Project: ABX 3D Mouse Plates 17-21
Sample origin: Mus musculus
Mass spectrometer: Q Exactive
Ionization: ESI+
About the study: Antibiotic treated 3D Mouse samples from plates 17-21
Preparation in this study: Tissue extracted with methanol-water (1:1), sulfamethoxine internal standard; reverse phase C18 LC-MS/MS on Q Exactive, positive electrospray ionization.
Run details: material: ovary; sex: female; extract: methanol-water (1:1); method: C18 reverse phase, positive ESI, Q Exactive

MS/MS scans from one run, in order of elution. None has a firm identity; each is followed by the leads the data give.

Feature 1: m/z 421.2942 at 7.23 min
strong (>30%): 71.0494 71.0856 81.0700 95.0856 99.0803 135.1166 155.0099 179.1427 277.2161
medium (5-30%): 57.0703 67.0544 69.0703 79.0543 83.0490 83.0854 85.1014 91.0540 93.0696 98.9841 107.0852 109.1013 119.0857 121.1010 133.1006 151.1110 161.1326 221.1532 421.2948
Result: Best ion formula, uncertain: C25H41O5+.
Peak assignments: m/z 421.2948 C25H41O5+ (precursor); m/z 277.2161 C18H29O2+; m/z 221.1532 C14H21O2+; m/z 179.1427 C12H19O+; m/z 161.1326 C12H17+; m/z 151.1110 C10H15O+; m/z 135.1166 C10H15+; m/z 133.1006 C10H13+; m/z 121.1010 C9H13+; m/z 119.0857 C9H11+; m/z 109.1013 C8H13+; m/z 107.0852 C8H11+; m/z 99.0803 C6H11O+; m/z 95.0856 C7H11+; m/z 93.0696 C7H9+; m/z 91.0540 C7H7+; m/z 85.1014 C6H13+; m/z 83.0854 C6H11+; m/z 83.0490 C5H7O+; m/z 81.0700 C6H9+; m/z 79.0543 C6H7+; m/z 71.0856 C5H11+; m/z 71.0494 C4H7O+; m/z 69.0703 C5H9+; m/z 67.0544 C5H7+; m/z 57.0703 C4H9+

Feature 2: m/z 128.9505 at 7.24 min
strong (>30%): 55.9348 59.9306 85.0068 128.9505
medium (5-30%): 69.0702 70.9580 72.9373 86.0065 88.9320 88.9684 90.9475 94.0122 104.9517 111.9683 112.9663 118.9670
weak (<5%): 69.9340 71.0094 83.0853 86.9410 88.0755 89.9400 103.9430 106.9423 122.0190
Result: Likely inorganic or metal-containing ion.

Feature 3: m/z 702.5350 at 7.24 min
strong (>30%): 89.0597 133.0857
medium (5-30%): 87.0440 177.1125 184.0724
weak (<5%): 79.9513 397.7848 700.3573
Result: C35H76NO12+; most likely C35H72O12 as [M+NH4]+. No structure assigned. Likely class: Organooxygen compounds.
Structure candidates for C35H72O12 [M+NH4]+, most likely first: 46% CCCCCCCCCCCCCOCCOCCOCCOCCOCCOCCOCCOCCOCCOCCOCCO; 4% CC(C)CCCCCCCCCCOCCOCCOCCOCCOCCOCCOCCOCCOCCOCCOCCO; 50% other
Peak assignments: m/z 177.1125 C8H17O4+; m/z 133.0857 C6H13O3+; m/z 89.0597 C4H9O2+; m/z 87.0440 C4H7O2+

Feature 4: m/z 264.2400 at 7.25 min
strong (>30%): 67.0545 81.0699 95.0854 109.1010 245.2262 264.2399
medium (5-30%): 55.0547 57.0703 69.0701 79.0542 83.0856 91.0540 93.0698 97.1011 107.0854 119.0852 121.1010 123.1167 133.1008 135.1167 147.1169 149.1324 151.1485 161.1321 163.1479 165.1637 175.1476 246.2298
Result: Ion formula C18H31O+; adduct and structure open. The selected precursor is its M+1 isotope peak.

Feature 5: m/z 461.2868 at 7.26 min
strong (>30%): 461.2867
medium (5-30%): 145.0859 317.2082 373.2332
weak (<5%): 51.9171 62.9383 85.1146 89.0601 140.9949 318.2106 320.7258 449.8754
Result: Best ion formula, uncertain: C25H42NaO6+.
Peak assignments: m/z 461.2867 C25H42NaO6+ (precursor); m/z 317.2082 C18H30NaO3+; m/z 145.0859 C7H13O3+

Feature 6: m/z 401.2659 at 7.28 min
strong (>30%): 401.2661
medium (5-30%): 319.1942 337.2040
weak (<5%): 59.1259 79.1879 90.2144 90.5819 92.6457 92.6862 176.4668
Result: Ion formula C23H38NaO4+; adduct and structure open. This ion alone may not settle the call.

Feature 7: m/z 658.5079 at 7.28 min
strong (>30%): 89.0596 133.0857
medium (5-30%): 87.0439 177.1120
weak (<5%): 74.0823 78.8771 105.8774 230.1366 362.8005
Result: C33H72NO11+; most likely C33H68O11 as [M+NH4]+. No structure assigned.
Structure candidates for C33H68O11 [M+NH4]+, most likely first: 23% C13-Alcohol-10-ethoxylate, CCCCCCCCCCCCCOCCOCCOCCOCCOCCOCCOCCOCCOCCOCCO; 20% CCCCCCCCCCCC(C)OCCOCCOCCOCCOCCOCCOCCOCCOCCOCCO; 5% CC(C)CCCCCCCCCCOCCOCCOCCOCCOCCOCCOCCOCCOCCOCCO; 52% other
Peak assignments: m/z 177.1120 C8H17O4+; m/z 133.0857 C6H13O3+; m/z 89.0596 C4H9O2+; m/z 87.0439 C4H7O2+

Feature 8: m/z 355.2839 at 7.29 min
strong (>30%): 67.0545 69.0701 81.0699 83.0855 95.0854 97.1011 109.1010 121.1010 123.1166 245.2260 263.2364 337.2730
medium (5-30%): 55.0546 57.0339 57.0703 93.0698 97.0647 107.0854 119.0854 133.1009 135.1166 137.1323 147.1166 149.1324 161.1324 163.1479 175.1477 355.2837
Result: C21H39O4+; most likely C21H38O4 as [M+H]+. No structure assigned.
Peak assignments: m/z 355.2837 C21H39O4+ (precursor); m/z 337.2730 C21H37O3+; m/z 263.2364 C18H31O+; m/z 245.2260 C18H29+; m/z 175.1477 C13H19+; m/z 163.1479 C12H19+; m/z 161.1324 C12H17+; m/z 149.1324 C11H17+; m/z 147.1166 C11H15+; m/z 137.1323 C10H17+; m/z 135.1166 C10H15+; m/z 133.1009 C10H13+; m/z 123.1166 C9H15+; m/z 121.1010 C9H13+; m/z 119.0854 C9H11+; m/z 109.1010 C8H13+; m/z 107.0854 C8H11+; m/z 97.1011 C7H13+; m/z 97.0647 C6H9O+; m/z 95.0854 C7H11+; m/z 93.0698 C7H9+; m/z 83.0855 C6H11+; m/z 81.0699 C6H9+; m/z 69.0701 C5H9+; m/z 67.0545 C5H7+; m/z 57.0703 C4H9+; m/z 57.0339 C3H5O+; m/z 55.0546 C4H7+

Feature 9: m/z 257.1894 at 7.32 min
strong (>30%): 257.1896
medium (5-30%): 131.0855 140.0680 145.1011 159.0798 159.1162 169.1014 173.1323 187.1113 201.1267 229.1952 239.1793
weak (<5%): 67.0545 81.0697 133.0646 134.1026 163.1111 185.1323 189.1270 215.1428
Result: Ion formula C18H25O+; adduct and structure open.
Peak assignments: m/z 257.1896 C18H25O+ (precursor); m/z 239.1793 C18H23+; m/z 229.1952 C17H25+; m/z 215.1428 C15H19O+; m/z 201.1267 C14H17O+; m/z 189.1270 C13H17O+; m/z 187.1113 C13H15O+; m/z 185.1323 C14H17+; m/z 173.1323 C13H17+; m/z 169.1014 C13H13+; m/z 163.1111 C11H15O+; m/z 159.1162 C12H15+; m/z 159.0798 C11H11O+; m/z 145.1011 C11H13+; m/z 133.0646 C9H9O+; m/z 131.0855 C10H11+; m/z 81.0697 C6H9+; m/z 67.0545 C5H7+

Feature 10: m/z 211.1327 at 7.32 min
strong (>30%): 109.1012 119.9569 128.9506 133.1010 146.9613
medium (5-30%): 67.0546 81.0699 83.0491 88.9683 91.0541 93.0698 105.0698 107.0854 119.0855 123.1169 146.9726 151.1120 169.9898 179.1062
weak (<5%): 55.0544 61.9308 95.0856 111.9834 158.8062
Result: C12H19O3+; most likely C12H18O3 as [M+H]+. No structure assigned.
Peak assignments: m/z 179.1062 C11H15O2+; m/z 151.1120 C10H15O+; m/z 133.1010 C10H13+; m/z 123.1169 C9H15+; m/z 119.0855 C9H11+; m/z 109.1012 C8H13+; m/z 107.0854 C8H11+; m/z 105.0698 C8H9+; m/z 95.0856 C7H11+; m/z 93.0698 C7H9+; m/z 91.0541 C7H7+; m/z 83.0491 C5H7O+; m/z 81.0699 C6H9+; m/z 67.0546 C5H7+; m/z 55.0544 C4H7+

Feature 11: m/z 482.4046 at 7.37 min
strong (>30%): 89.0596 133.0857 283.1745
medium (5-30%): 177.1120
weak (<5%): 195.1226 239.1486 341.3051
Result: C25H56NO7+; most likely C25H52O7 as [M+NH4]+. No structure assigned.
Structure candidates for C25H52O7 [M+NH4]+, most likely first: 27% CCCCCCCCCCCCCOCCOCCOCCOCCOCCOCCO; 8% CCCCCCCCCCCC(C)OCCOCCOCCOCCOCCOCCO (in silico); 65% other
Peak assignments: m/z 283.1745 C12H27O7+; m/z 195.1226 C8H19O5+

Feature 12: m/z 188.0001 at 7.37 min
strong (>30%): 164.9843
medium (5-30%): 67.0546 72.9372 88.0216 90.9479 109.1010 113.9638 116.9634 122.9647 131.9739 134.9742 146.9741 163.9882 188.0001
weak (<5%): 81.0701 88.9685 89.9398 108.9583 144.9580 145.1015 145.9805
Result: Likely inorganic or metal-containing ion.

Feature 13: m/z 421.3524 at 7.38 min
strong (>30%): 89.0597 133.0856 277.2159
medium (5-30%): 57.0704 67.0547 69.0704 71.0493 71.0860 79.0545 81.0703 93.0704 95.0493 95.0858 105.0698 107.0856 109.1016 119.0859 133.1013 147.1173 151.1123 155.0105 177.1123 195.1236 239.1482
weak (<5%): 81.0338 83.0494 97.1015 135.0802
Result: C23H49O6+; most likely C23H48O6 as [M+H]+. No structure assigned. This scan alone may not settle the call.
Structure candidates for C23H48O6 [M+H]+, most likely first: 30% 2-[2-[2-[2-(2-tridecoxyethoxy)ethoxy]ethoxy]ethoxy]ethanol, CCCCCCCCCCCCCOCCOCCOCCOCCOCCO; 70% other
Peak assignments: m/z 239.1482 C10H23O6+; m/z 151.1123 C10H15O+; m/z 147.1173 C11H15+; m/z 135.0802 C9H11O+; m/z 133.1013 C10H13+; m/z 119.0859 C9H11+; m/z 109.1016 C8H13+; m/z 107.0856 C8H11+; m/z 105.0698 C8H9+; m/z 97.1015 C7H13+; m/z 95.0858 C7H11+; m/z 95.0493 C6H7O+; m/z 93.0704 C7H9+; m/z 83.0494 C5H7O+; m/z 81.0703 C6H9+; m/z 81.0338 C5H5O+; m/z 79.0545 C6H7+; m/z 71.0860 C5H11+; m/z 71.0493 C4H7O+; m/z 69.0704 C5H9+; m/z 67.0547 C5H7+; m/z 57.0704 C4H9+

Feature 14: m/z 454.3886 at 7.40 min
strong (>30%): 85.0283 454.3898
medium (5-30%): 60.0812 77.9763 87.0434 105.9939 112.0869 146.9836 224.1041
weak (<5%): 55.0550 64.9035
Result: Best ion formula, uncertain: C27H52NO4+.
Peak assignments: m/z 454.3898 C27H52NO4+ (precursor); m/z 87.0434 C4H7O2+; m/z 85.0283 C4H5O2+; m/z 60.0812 C3H10N+; m/z 55.0550 C4H7+

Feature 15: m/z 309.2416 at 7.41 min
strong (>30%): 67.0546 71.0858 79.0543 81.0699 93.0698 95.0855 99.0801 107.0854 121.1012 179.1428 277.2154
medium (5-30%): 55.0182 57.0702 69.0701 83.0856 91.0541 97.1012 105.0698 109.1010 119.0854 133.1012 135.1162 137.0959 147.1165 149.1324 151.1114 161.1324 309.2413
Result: Tentatively the lipid FA 18:3;O methyl ester (C19H32O3, [M+H]+).
Peak assignments: m/z 309.2413 C19H33O3+ (precursor); m/z 277.2154 C18H29O2+; m/z 179.1428 C12H19O+; m/z 161.1324 C12H17+; m/z 151.1114 C10H15O+; m/z 149.1324 C11H17+; m/z 147.1165 C11H15+; m/z 137.0959 C9H13O+; m/z 135.1162 C10H15+; m/z 133.1012 C10H13+; m/z 121.1012 C9H13+; m/z 119.0854 C9H11+; m/z 109.1010 C8H13+; m/z 107.0854 C8H11+; m/z 105.0698 C8H9+; m/z 99.0801 C6H11O+; m/z 97.1012 C7H13+; m/z 95.0855 C7H11+; m/z 93.0698 C7H9+; m/z 91.0541 C7H7+; m/z 83.0856 C6H11+; m/z 81.0699 C6H9+; m/z 79.0543 C6H7+; m/z 71.0858 C5H11+; m/z 69.0701 C5H9+; m/z 67.0546 C5H7+; m/z 57.0702 C4H9+; m/z 55.0182 C3H3O+

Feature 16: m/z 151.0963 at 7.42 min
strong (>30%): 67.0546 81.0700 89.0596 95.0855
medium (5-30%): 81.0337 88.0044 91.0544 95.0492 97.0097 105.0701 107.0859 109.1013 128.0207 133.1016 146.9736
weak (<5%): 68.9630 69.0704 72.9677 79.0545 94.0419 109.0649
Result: Likely Triethylene glycol, OCCOCCOCCO (C6H14O4, [M+H]+).

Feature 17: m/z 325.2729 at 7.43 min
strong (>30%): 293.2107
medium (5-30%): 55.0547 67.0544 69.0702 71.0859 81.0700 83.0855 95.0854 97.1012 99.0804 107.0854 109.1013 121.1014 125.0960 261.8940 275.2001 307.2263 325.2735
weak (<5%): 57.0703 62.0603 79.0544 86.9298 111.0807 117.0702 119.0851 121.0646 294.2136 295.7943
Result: Ion formula C20H37O3+; adduct and structure open.
Peak assignments: m/z 325.2735 C20H37O3+ (precursor); m/z 125.0960 C8H13O+; m/z 121.1014 C9H13+; m/z 119.0851 C9H11+; m/z 117.0702 C9H9+; m/z 111.0807 C7H11O+; m/z 109.1013 C8H13+; m/z 107.0854 C8H11+; m/z 99.0804 C6H11O+; m/z 97.1012 C7H13+; m/z 95.0854 C7H11+; m/z 83.0855 C6H11+; m/z 81.0700 C6H9+; m/z 79.0544 C6H7+; m/z 71.0859 C5H11+; m/z 69.0702 C5H9+; m/z 67.0544 C5H7+; m/z 57.0703 C4H9+; m/z 55.0547 C4H7+

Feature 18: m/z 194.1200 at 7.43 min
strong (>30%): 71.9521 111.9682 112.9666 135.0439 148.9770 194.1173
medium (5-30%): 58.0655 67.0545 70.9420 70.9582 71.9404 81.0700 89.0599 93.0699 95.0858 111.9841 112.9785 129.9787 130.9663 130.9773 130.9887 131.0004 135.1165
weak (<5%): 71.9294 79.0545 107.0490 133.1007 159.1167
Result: C11H16NO2+; most likely C11H15NO2 as [M+H]+. No structure assigned. Some main peaks are unassigned, so the spectrum may be mixed.

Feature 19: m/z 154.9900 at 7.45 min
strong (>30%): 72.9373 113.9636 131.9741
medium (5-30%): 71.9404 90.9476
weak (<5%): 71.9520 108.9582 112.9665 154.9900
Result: Likely inorganic or metal-containing ion.
